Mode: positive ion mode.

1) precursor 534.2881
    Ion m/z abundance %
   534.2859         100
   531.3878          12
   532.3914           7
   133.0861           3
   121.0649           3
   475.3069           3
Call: Best ion formula, uncertain: C27H45NNaO6S+. This scan alone may not settle the call. Retention time: 444 s.

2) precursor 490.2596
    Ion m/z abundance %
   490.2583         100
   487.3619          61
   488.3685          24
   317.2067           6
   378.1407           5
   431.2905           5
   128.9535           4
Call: Best ion formula, uncertain: C25H41NNaO5S+. Another ion of the same compound would help confirm this. Retention time: 446 s.

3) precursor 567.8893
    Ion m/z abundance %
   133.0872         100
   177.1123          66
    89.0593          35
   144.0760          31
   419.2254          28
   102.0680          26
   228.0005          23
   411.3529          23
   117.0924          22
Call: By mass alone: 144.0760 C5H10N3O2+, 89.0593 C4H9O2+. Possible markers: 89.0593 (polyethylene glycol unit). Formula: undetermined. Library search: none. Retention time: 454 s.

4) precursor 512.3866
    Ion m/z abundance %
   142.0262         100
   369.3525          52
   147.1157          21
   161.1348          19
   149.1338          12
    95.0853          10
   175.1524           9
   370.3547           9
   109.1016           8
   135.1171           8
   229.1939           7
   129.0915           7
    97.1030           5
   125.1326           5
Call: Ion C29H55NO4P+, likely [M+H]+ of C29H54NO4P; structure open. Likely class: Steroids and steroid derivatives. Confidence 0.81. Retention time: 483 s.
Peak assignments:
- 229.1939 C17H25+
- 147.1157 C11H15+
- 142.0262 C2H9NO4P+
- 135.1171 C10H15+
- 125.1326 C9H17+
- 109.1016 C8H13+
- 95.0853 C7H11+
Structure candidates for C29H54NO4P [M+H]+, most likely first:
- CC(C)CCCC(C)C1CCC2C3CCC4CC(OP(=O)(O)OCCN)CCC4(C)C3CCC12C (in silico) 0.16
- none of these 0.84

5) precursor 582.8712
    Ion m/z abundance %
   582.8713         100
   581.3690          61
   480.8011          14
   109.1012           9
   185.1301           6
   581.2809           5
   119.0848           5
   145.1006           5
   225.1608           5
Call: By mass alone: 145.1006 C11H13+, 119.0848 C9H11+, 109.1012 C8H13+. Formula: undetermined. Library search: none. Retention time: 528 s.

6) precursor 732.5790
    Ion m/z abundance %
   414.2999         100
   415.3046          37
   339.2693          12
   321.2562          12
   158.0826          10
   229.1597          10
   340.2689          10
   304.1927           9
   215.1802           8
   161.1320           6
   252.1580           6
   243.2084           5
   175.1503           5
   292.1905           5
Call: Ion C44H78NO7+, likely [M+H]+ of C44H77NO7; structure open. Confidence 0.86. Retention time: 543 s.
Peak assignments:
- 414.2999 C26H40NO3+
- 321.2562 C24H33+
- 292.1905 C17H26NO3+
- 252.1580 C14H22NO3+
- 161.1320 C12H17+
Structure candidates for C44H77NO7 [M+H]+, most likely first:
- CCCCCCC(O)CCCCCCCCCCC(=O)OC1CCC2(C)C(CCC3C2CC(O)C2(C)C(C(C)CCC(=O)NCC(=O)O)CCC32)C1 (in silico) 0.16
- none of these 0.84

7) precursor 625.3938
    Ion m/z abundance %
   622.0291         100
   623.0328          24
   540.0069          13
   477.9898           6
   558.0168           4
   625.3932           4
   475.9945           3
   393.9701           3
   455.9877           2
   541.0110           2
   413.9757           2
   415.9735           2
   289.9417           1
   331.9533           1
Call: The ion is C32H58NaO10+. Another ion of the same compound would help confirm this. Some main peaks are unassigned, so the spectrum may be mixed. Retention time: 559 s.

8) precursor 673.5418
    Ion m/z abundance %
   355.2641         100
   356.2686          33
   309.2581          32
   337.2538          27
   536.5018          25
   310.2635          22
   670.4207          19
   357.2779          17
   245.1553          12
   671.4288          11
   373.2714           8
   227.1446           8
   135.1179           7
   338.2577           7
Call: The ion is C42H73O6+. This scan alone may not settle the call. Retention time: 560 s.

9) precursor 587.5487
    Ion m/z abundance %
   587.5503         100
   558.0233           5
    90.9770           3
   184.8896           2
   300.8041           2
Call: Reads as inorganic or metal-containing ion. Confidence 0.65. Retention time: 564 s.

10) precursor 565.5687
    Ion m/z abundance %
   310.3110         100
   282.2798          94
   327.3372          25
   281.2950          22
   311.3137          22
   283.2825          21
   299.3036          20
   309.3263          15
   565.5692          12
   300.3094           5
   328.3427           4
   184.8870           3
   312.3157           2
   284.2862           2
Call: Best ion formula, uncertain: C36H73N2O2+. The call may need more than this one scan. Retention time: 567 s.

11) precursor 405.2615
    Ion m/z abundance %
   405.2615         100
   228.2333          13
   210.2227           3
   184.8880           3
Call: Best ion formula, uncertain: C22H38NaO5+. This scan alone may not settle the call. Retention time: 567 s.

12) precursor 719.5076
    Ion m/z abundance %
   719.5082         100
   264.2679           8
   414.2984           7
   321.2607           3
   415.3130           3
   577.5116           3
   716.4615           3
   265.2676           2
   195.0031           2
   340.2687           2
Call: The ion is C40H72NaO9+. Another ion of the same compound would help confirm this. Retention time: 572 s.

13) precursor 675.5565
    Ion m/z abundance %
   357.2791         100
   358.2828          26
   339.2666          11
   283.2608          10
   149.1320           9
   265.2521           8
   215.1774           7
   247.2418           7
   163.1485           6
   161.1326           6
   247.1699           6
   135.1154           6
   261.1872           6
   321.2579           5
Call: Ion C42H75O6+, likely [M+H]+ of C42H74O6; structure open. Likely class: Steroids and steroid derivatives. Confidence 0.88. Retention time: 573 s.
Peak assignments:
- 357.2791 C24H37O2+
- 339.2666 C24H35O+
- 321.2579 C24H33+
- 265.2521 C18H33O+
- 247.2418 C18H31+
- 163.1485 C12H19+
- 161.1326 C12H17+
- 149.1320 C11H17+
Structure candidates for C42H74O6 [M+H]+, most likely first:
- CCCCCCC(O)CCCCCCCCCCC(=O)OC1CCC2(C)C(CCC3C2CC(O)C2(C)C(C(C)CCC(=O)O)CCC32)C1 (in silico) 0.08
- CCCCCCC(O)CCCCCCCCCCC(=O)OC1CCC2(C)C(C1)CC(O)C1C2CCC2(C)C(C(C)CCC(=O)O)CCC12 (in silico) 0.06
- none of these 0.86

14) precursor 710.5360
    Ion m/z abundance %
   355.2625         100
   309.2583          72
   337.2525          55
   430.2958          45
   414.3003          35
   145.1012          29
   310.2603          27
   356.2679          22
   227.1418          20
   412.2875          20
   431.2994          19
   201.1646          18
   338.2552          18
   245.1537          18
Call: Ion C44H72NO6+, likely [M+H]+ of C44H71NO6; structure open. Retention time: 573 s.

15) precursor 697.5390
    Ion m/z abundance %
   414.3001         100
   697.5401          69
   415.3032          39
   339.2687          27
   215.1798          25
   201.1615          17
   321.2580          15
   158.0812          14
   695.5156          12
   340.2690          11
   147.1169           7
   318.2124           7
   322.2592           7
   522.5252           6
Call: Best ion formula, uncertain: C44H73O6+. Another ion of the same compound would help confirm this. Retention time: 575 s.

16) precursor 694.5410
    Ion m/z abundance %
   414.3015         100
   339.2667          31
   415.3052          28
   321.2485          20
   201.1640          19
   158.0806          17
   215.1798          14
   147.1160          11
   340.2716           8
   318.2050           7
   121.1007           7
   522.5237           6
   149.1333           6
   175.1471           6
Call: Best ion formula, uncertain: C44H72NO5+. Retention time: 577 s.

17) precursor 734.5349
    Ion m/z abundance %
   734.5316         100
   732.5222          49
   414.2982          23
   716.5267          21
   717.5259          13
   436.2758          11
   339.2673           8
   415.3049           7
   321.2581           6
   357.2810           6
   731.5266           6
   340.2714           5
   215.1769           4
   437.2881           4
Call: Best ion formula, uncertain: C44H73NNaO6+. This scan alone may not settle the call. Retention time: 577 s.

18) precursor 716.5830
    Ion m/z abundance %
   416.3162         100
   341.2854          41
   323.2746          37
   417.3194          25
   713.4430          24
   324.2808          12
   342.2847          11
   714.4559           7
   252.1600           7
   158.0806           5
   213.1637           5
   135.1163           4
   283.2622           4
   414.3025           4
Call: Best ion formula, uncertain: C44H78NO6+. This scan alone may not settle the call. Retention time: 580 s.

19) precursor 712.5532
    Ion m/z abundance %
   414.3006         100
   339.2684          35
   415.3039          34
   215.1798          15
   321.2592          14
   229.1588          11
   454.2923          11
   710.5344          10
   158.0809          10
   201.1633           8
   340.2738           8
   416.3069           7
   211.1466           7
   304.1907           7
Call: [M+H]+ of C44H73NO6; a weak lead is CCCCCC=CCC=CCCCCCCCC(=O)OC1CCC2(C)C(CCC3C2CC(O)C2(C)C(C(C)CCC(=O)NCC(=O)O)CCC32)C1 or something close to it. Likely class: Steroids and steroid derivatives. Confidence 0.58. Retention time: 588 s.
Peak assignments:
- 454.2923 C28H40NO4+
- 414.3006 C26H40NO3+
- 339.2684 C24H35O+
- 304.1907 C18H26NO3+
- 229.1588 C16H21O+
- 211.1466 C16H19+
- 201.1633 C15H21+
- 158.0809 C7H12NO3+
Structure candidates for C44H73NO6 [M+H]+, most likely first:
- CCCCCC=CCC=CCCCCCCCC(=O)OC1CCC2(C)C(CCC3C2CC(O)C2(C)C(C(C)CCC(=O)NCC(=O)O)CCC32)C1 0.58
- none of these 0.42

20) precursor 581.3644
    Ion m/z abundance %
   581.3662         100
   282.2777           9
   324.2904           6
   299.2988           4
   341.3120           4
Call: Best ion formula, uncertain: C30H54NaO9+. Another ion of the same compound would help confirm this. Retention time: 589 s.

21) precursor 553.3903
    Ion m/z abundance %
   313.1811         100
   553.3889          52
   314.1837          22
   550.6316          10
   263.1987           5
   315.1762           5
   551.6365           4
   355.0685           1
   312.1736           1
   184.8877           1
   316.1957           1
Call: Ion C30H58NaO5S+, likely [M+Na]+ of C30H58O5S; structure open. Confidence 0.70. Retention time: 589 s.
Structure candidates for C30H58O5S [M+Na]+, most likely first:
- Didodecyl 3,3'-sulphinylbispropionate, CCCCCCCCCCCCOC(=O)CC[S+]([O-])CCC(=O)OCCCCCCCCCCCC 0.37
- none of these 0.63

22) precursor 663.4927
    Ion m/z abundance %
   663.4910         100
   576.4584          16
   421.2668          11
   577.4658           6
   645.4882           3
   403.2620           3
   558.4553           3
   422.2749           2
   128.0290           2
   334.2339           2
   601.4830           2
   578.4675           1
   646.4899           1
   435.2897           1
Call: [M+Na]+ of C36H68N2O7; a weak lead is Topostin D (D640), CCCCCCCCCCCCCC(CC(=O)NCC(=O)NC(CO)C(=O)O)OC(=O)CCCCCCCCCCCC(C)C or something close to it. Likely class: Carboxylic acids and derivatives. Confidence 0.52. Retention time: 590 s.
Peak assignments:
- 663.4910 C36H68N2NaO7+ precursor
- 421.2668 C21H38N2NaO5+
- 334.2339 C18H33NNaO3+
Structure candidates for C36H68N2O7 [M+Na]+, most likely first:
- CC(C)CCCCCCCCCCCC(=O)OC(CCCCCCCCCCC(C)C)CC(=O)NCC(=O)NC(CO)C(=O)O 0.30
- Topostin D (D640), CCCCCCCCCCCCCC(CC(=O)NCC(=O)NC(CO)C(=O)O)OC(=O)CCCCCCCCCCCC(C)C 0.11
- NAGlySer 15:0/16:0, CCCCCCCCCCCCCCC(=O)OC(CCCCCCCC)CCCCCCC(=O)NCC(=O)NC(CO)C(=O)O 0.04
- CC(C)CCCCCCCCCCCC(CC(=O)NCC(=O)NC(CO)C(=O)O)OC(=O)CCCCCCCCCCC(C)C (in silico) 0.03
- none of these 0.52

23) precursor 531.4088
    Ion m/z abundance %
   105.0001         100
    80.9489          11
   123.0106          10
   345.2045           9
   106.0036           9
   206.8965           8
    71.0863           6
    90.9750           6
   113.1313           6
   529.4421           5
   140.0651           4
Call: Ion C30H59O5S+, likely [M+H]+ of C30H58O5S; structure open. Likely class: Carboxylic acids and derivatives. This scan alone may not settle the call. Confidence 0.92. Retention time: 591 s.
Peak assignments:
- 123.0106 C3H7O3S+
- 113.1313 C8H17+
- 105.0001 C3H5O2S+
- 71.0863 C5H11+
Structure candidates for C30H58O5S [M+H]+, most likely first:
- Didodecyl 3,3'-sulphinylbispropionate, CCCCCCCCCCCCOC(=O)CC[S+]([O-])CCC(=O)OCCCCCCCCCCCC 0.30
- CCCCCCCCCCCCOC(=O)CCSCCC(=O)OCCCCCCC(O)CCCCC 0.04
- CCCCCCCCCCCCOC(=O)CCSCC(O)C(=O)OCCCCCCCCCCCC 0.03
- CCCCCCCCCCCCOC(=O)CCSCCC(=O)OCCCCCCCCCCCCO (in silico) 0.03
- none of these 0.60

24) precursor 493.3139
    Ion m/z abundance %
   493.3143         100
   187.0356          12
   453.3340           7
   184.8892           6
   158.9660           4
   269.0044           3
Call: Best ion formula, uncertain: C26H46NaO7+. Another ion of the same compound would help confirm this. Retention time: 592 s.

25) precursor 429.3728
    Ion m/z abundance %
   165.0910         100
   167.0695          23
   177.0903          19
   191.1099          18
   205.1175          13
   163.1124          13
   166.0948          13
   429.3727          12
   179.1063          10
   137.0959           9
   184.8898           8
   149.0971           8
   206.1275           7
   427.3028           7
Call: The ion is C29H49O2+. Likely class: Prenol lipids. This scan alone may not settle the call. Confidence 0.94. Retention time: 593 s.
Peak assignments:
- 429.3727 C29H49O2+ precursor
- 179.1063 C11H15O2+
- 177.0903 C11H13O2+
- 165.0910 C10H13O2+
- 137.0959 C9H13O+
Structure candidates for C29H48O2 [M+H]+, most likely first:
- C=C(C)CCCC(C)CCCC(C)CCCC1(C)CCc2c(C)c(O)c(C)c(C)c2O1 0.30
- C=C(C)C(CCC(C)CCCC(C)C)CCC1(C)CCc2c(C)c(O)c(C)c(C)c2O1 0.03
- none of these 0.67

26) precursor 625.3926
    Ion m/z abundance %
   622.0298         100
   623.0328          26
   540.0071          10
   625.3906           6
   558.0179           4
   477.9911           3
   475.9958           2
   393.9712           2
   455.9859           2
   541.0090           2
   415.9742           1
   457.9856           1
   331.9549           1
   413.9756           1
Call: The ion is C32H58NaO10+. Another ion of the same compound would help confirm this. Some main peaks are unassigned, so the spectrum may be mixed. Retention time: 595 s.

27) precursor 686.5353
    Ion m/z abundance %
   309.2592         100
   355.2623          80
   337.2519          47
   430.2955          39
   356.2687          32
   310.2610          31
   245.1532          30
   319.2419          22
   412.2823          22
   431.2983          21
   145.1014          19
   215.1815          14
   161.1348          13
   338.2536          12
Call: Ion C42H72NO6+, likely [M+H]+ of C42H71NO6; structure open. Likely class: Steroids and steroid derivatives. Confidence 0.97. Retention time: 596 s.
Peak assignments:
- 430.2955 C26H40NO4+
- 412.2823 C26H38NO3+
- 356.2687 C24H36O2+•
- 355.2623 C24H35O2+
- 337.2519 C24H33O+
- 319.2419 C24H31+
- 245.1532 C16H21O2+
- 145.1014 C11H13+
Structure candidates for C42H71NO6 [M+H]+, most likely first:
- CCCCCCCCCCCCCCCC(=O)OC1CCC2(C)C(CCC3C2CC(=O)C2(C)C(C(C)CCC(=O)NCC(=O)O)CCC32)C1 (in silico) 0.18
- none of these 0.82

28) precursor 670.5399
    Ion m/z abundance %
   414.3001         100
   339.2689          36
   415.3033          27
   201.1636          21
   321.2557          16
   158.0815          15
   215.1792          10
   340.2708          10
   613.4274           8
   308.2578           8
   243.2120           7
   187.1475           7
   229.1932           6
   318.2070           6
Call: [M+H-H2O]+ of C42H73NO6; a weak lead is CCCCCCCCCCCCCCCC(=O)OC1CCC2(C)C(CCC3C2CC(O)C2(C)C(C(C)CCC(=O)NCC(=O)O)CCC32)C1 or something close to it. Confidence 0.55. Retention time: 599 s.
Peak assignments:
- 414.3001 C26H40NO3+
- 321.2557 C24H33+
- 308.2578 C19H34NO2+
- 215.1792 C16H23+
- 201.1636 C15H21+
- 187.1475 C14H19+
- 158.0815 C7H12NO3+
Structure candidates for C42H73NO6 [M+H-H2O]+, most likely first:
- CCCCCCCCCCCCCCCC(=O)OC1CCC2(C)C(CCC3C2CC(O)C2(C)C(C(C)CCC(=O)NCC(=O)O)CCC32)C1 0.55
- none of these 0.45

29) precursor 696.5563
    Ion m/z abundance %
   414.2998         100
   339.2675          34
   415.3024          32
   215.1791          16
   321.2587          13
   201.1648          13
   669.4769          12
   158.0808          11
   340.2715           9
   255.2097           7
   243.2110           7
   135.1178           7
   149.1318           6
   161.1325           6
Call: Best ion formula, uncertain: C44H74NO5+. Confidence 0.81. Retention time: 601 s.
Peak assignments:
- 414.2998 C26H40NO3+
- 339.2675 C24H35O+
- 255.2097 C19H27+
- 243.2110 C18H27+
- 215.1791 C16H23+
- 161.1325 C12H17+
- 158.0808 C7H12NO3+
- 149.1318 C11H17+

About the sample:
Organism: Homo sapiens
Acquired on: maXis
Preparation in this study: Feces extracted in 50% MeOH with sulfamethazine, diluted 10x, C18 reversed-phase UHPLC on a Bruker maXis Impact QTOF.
Sample metadata: extract: 50% methanol; method: C18 RP-UHPLC, Bruker maXis Impact; material: feces; clinical group: HIV infection with opioid and methamphetamine addiction; treatment: with buffer
Dataset: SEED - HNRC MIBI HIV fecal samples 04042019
